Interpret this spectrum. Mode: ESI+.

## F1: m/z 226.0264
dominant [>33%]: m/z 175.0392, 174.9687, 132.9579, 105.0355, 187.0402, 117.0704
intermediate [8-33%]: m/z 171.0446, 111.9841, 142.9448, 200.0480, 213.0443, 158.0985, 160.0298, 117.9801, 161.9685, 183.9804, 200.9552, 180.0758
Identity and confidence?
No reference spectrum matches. Formula: undetermined. Losses from the precursor: C3H6 to 183.9804. Fragments with one fitting formula: 117.0704 C9H9+. RT = 70 s

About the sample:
Sample origin: Citrus sinensis
Acquired on: maXis 4G
Preparation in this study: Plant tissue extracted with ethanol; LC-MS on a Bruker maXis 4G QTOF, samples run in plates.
Material: Budwood
Strain: Valencia
Genotype: rootstock: Swingle
Hlb disease rating: 2
Health: Unclassified
Study: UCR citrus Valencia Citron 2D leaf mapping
